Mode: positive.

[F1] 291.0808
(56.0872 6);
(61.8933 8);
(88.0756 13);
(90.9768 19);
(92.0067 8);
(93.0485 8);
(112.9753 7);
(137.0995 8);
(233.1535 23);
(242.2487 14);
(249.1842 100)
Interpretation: The ion is C17H16NaOS+. Another ion of the same compound would help confirm this. Some main peaks are unassigned, so the spectrum may be mixed. Retention time: 1.1 min.

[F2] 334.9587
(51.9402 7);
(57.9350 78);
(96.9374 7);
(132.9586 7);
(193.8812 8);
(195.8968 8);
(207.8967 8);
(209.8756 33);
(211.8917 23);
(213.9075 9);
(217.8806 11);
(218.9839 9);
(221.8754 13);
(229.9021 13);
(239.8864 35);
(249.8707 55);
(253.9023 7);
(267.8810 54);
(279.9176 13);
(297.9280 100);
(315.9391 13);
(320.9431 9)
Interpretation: Likely inorganic or metal-containing ion. Retention time: 1.5 min.

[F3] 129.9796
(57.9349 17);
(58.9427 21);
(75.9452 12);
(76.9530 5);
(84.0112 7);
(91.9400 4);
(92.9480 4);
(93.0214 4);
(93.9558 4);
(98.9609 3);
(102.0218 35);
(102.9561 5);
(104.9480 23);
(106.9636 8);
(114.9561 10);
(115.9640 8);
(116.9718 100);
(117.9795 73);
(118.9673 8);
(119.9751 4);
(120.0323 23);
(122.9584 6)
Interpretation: Likely inorganic or metal-containing ion. Retention time: 1.5 min.

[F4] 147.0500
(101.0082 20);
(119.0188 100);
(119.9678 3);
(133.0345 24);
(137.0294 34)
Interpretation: Precursor loses C2H4 to 119.0188, C2H6O to 101.0082. Retention time: 1.5 min.

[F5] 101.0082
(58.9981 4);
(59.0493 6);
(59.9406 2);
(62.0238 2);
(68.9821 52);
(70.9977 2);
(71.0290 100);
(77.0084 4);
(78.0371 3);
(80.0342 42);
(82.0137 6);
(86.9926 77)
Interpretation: Probably not a sample metabolite as such: magnesium adduct ion, MgC3H4NNa+. Retention time: 1.5 min.

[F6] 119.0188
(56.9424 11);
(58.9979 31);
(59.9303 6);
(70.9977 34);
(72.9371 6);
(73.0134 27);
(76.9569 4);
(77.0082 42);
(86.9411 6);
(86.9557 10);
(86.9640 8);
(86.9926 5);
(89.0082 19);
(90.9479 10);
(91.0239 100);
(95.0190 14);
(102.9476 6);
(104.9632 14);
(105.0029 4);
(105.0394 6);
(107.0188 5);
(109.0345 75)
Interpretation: Probably not a sample metabolite as such: magnesium adduct ion, MgC2H7O4+. Retention time: 1.5 min.

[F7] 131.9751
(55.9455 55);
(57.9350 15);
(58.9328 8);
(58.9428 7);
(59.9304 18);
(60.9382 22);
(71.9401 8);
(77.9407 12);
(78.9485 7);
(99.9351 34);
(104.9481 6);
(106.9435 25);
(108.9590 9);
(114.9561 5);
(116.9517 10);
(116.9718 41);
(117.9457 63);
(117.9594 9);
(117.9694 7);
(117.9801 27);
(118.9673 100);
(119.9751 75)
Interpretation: Likely inorganic or metal-containing ion. Retention time: 1.5 min.

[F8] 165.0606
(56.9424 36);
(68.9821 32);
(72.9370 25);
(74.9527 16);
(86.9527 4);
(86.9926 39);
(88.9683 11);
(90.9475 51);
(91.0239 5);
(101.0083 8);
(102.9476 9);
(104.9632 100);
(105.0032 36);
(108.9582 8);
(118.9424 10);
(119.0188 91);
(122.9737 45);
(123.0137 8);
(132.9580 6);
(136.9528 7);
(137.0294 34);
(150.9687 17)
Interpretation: Probably not a sample metabolite as such: magnesium adduct ion, MgC4H13O5+. This scan alone may not settle the call. Retention time: 1.5 min.

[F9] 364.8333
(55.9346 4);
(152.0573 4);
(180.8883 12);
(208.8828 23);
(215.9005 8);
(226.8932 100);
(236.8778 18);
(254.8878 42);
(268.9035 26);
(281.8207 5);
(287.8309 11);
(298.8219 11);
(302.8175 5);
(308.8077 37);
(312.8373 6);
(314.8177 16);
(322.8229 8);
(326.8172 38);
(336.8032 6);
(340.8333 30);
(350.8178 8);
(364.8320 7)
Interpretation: Likely inorganic or metal-containing ion. Retention time: 1.6 min.

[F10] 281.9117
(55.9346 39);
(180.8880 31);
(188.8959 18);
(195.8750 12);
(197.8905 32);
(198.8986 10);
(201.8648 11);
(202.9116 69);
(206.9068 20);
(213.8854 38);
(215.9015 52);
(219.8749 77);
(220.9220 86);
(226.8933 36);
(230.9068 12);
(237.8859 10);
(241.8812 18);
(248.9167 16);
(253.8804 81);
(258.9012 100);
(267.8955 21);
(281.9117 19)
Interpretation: Likely inorganic or metal-containing ion. Retention time: 1.7 min.

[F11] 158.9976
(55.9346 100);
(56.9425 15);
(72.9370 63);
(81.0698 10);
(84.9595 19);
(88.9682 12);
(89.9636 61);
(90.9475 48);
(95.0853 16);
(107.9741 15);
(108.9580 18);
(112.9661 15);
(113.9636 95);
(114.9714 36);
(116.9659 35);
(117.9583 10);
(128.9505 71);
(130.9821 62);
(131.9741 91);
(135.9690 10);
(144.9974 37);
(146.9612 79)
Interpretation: Likely inorganic or metal-containing ion. Retention time: 1.7 min.

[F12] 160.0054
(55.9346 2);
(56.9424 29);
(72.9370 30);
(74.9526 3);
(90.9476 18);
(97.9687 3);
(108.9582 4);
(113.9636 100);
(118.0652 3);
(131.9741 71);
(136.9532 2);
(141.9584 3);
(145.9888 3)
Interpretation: Likely inorganic or metal-containing ion. Retention time: 1.8 min.

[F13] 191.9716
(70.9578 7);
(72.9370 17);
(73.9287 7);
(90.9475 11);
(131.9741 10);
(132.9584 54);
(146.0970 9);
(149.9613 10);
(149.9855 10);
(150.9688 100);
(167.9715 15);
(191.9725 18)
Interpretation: Likely inorganic or metal-containing ion. Retention time: 3.0 min.

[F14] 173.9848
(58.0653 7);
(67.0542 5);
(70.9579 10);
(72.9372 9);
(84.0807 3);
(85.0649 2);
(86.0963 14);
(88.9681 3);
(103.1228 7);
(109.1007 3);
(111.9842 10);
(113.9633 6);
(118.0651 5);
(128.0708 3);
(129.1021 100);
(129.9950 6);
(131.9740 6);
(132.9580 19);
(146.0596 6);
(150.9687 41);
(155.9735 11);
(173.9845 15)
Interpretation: Precursor loses H2O to 155.9735. Retention time: 3.0 min.

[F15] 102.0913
(55.0542 1);
(56.0497 20) [C3H6N+ (loss of C2H6O)];
(57.0337 8) [C3H5O+ (loss of C2H7N)];
(57.0451 1);
(57.0701 30) [C4H9+ (loss of CH3NO)];
(58.0653 38) [C3H8N+ (loss of C2H4O)];
(60.0446 34) [C2H6NO+ (loss of C3H6)];
(67.0544 3) [C5H7+ (loss of H2O + NH3)];
(72.0807 4) [C4H10N+ (loss of CH2O)];
(74.0235 3);
(74.0600 18) [C3H8NO+ (loss of C2H4)];
(74.0963 4) [C4H12N+ (loss of CO)];
(84.0443 14);
(84.0805 9) [C5H10N+ (loss of H2O)];
(85.0283 47);
(85.0647 6) [C5H9O+ (loss of NH3)];
(97.0939 1);
(102.0912 100) [C5H12NO+ precursor]
Interpretation: The ion is C5H12NO+. Retention time: 3.4 min.

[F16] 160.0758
(58.0653 4);
(60.0446 5) [C2H6NO+];
(69.0402 3);
(69.0698 24);
(72.0443 4);
(72.0806 4);
(86.0964 14);
(91.0640 4);
(100.0394 6);
(100.0755 6);
(113.9639 7);
(114.0548 3);
(114.0915 16);
(114.1280 5);
(117.0574 13) [C8H7N+•];
(118.0651 100) [C8H8N+ (loss of C2H2O)];
(130.0653 8) [C9H8N+ (loss of CH2O)];
(131.0727 7);
(131.9743 6);
(132.0806 31) [C9H10N+ (loss of CO)];
(144.9328 3);
(160.0760 23) [C10H10NO+ precursor]
Interpretation: Tentatively Indole-3-acetaldehyde, O=CCc1c[nH]c2ccccc12 (C10H9NO, [M+H]+). Likely class: Indoles and derivatives. Retention time: 3.8 min.
Chance of each structure for C10H9NO [M+H]+: Indole-3-acetaldehyde, O=CCc1c[nH]c2ccccc12, p=58% | something else, p=42%

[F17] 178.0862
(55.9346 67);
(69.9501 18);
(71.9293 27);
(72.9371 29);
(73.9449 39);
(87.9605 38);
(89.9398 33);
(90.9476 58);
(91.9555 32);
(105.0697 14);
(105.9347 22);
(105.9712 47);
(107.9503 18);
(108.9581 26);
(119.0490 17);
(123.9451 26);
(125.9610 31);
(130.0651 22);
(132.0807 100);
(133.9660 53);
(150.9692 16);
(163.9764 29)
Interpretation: Likely formula C10H11NO2 ([M+H]+, ion C10H12NO2+). Some main peaks are unassigned, so the spectrum may be mixed. Retention time: 4.1 min.

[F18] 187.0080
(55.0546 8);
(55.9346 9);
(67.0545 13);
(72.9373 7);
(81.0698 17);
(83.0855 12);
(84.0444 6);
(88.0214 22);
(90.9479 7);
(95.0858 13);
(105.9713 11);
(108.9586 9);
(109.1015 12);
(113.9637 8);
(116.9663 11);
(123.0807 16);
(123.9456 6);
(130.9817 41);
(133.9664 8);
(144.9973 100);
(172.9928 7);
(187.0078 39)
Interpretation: Likely inorganic or metal-containing ion. This scan alone may not settle the call. Retention time: 4.4 min.

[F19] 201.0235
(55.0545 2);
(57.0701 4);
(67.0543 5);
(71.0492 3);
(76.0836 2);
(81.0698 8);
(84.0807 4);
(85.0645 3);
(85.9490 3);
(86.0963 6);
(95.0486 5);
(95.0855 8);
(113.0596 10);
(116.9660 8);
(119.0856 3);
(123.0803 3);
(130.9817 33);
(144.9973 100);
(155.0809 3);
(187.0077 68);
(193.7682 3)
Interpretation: Small ions: 113.0596 C6H9O2+, 81.0698 C6H9+. Retention time: 4.7 min.

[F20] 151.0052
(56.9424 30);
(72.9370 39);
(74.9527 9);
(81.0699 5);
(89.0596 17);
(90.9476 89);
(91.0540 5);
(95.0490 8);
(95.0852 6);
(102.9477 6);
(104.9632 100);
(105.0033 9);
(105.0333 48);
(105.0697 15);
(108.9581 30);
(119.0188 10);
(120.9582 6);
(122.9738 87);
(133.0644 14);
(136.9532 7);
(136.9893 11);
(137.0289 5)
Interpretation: Likely inorganic or metal-containing ion. Retention time: 5.0 min.

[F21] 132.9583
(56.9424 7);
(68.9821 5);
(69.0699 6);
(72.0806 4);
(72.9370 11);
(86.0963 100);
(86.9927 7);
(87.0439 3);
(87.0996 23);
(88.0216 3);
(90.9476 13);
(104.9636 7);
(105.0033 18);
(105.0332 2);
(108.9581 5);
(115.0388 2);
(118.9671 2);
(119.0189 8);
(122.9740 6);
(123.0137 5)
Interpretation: Likely inorganic or metal-containing ion. Retention time: 5.1 min.

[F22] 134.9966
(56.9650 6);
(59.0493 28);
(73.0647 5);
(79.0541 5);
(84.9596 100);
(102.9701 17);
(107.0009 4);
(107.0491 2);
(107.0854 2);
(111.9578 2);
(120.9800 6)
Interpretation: Probably not a sample metabolite as such: calcium adduct ion, CaC2H7O4+. Retention time: 5.1 min.

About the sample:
MS platform: Q Exactive
Run type: blank
Data set: BAAT knockout mouse metabolome
Accession: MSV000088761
